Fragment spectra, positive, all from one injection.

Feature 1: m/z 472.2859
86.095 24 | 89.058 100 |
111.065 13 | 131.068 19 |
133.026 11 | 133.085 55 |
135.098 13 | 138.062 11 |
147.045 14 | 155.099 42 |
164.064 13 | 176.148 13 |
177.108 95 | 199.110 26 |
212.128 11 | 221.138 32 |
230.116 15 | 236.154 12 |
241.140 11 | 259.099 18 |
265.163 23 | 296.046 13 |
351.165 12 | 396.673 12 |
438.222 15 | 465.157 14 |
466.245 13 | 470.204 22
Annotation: Fragments with one fitting formula: 133.085 C6H13O3+, 111.065 C4H7N4+, 86.095 C5H12N+. Possible markers: 133.085 (polyethylene glycol unit), 86.095 (leucine or isoleucine immonium). Eluted at 4.8 min.

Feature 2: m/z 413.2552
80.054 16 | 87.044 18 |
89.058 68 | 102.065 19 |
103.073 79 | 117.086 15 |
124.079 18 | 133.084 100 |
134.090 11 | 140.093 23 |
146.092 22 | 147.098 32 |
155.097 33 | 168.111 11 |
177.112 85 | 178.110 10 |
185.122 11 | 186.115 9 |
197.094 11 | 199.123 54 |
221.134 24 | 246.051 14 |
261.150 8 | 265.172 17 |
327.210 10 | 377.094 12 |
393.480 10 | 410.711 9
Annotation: Fragments with one fitting formula: 168.111 C8H14N3O+, 102.065 C3H8N3O+, 89.058 C4H9O2+. Possible markers: 89.058 (polyethylene glycol unit). Eluted at 4.9 min.

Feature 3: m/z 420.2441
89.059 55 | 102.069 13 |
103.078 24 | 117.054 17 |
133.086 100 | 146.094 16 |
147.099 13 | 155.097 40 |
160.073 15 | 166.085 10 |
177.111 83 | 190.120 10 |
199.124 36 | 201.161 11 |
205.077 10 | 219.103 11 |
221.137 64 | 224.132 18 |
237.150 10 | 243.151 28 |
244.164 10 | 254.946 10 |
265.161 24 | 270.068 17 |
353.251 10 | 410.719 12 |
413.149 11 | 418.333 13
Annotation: Fragments with one fitting formula: 133.086 C6H13O3+, 117.054 C5H9O3+, 89.059 C4H9O2+. Possible markers: 133.086 (polyethylene glycol unit), 89.059 (polyethylene glycol unit). Eluted at 4.8 min.

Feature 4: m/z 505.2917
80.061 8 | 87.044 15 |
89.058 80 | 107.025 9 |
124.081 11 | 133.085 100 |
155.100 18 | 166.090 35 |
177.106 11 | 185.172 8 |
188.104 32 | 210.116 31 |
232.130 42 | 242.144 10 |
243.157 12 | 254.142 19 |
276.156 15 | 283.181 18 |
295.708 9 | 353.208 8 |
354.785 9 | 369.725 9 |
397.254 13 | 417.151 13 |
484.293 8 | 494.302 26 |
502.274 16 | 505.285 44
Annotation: Fragments with one fitting formula: 133.085 C6H13O3+, 87.044 C4H7O2+. Possible markers: 133.085 (polyethylene glycol unit). Eluted at 4.8 min.

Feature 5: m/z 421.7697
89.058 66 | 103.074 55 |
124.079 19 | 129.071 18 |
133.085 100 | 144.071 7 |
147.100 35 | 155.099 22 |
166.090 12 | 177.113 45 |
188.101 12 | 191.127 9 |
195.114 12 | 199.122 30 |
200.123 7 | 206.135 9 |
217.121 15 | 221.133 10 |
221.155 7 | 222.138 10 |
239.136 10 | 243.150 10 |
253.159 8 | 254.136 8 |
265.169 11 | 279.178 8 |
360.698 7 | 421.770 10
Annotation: Fragments with one fitting formula: 147.100 C7H15O3+, 133.085 C6H13O3+, 89.058 C4H9O2+. Possible markers: 133.085 (polyethylene glycol unit), 89.058 (polyethylene glycol unit). Eluted at 4.9 min.

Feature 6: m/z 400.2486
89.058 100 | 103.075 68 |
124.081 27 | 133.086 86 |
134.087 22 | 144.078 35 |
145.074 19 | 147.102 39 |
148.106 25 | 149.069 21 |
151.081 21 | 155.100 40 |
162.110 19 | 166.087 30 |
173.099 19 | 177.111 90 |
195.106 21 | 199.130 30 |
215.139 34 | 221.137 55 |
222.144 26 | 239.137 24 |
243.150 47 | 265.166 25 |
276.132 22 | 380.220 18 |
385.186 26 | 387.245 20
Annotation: Fragments with one fitting formula: 148.106 C5H14N3O2+, 133.086 C6H13O3+, 103.075 C5H11O2+. Possible markers: 133.086 (polyethylene glycol unit). Eluted at 4.8 min.

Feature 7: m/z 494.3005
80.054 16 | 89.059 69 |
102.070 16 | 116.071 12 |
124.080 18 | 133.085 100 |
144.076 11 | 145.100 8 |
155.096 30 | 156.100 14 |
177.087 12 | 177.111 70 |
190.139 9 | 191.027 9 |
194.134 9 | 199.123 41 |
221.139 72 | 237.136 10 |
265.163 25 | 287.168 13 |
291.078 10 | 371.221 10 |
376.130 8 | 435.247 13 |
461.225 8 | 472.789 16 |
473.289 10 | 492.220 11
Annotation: Fragments with one fitting formula: 145.100 C11H13+, 144.076 C5H10N3O2+, 89.059 C4H9O2+. Possible markers: 89.059 (polyethylene glycol unit). Eluted at 4.9 min.

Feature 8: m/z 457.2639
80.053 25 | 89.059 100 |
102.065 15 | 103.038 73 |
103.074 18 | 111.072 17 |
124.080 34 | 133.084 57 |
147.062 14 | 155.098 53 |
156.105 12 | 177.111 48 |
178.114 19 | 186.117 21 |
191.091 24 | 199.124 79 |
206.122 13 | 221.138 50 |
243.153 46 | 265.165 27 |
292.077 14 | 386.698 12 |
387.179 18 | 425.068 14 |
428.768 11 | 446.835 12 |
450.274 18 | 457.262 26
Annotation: Fragments with one fitting formula: 103.038 C4H7O3+, 102.065 C3H8N3O+, 89.059 C4H9O2+. Possible markers: 89.059 (polyethylene glycol unit). Eluted at 4.8 min.

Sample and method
Organism listed for the study: Sediment community
Acquired on: maXis
Extract: methanol
Material: sediment extract
Method: maXis
Data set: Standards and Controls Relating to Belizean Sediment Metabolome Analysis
Keywords: Sediment metabolome
Accession: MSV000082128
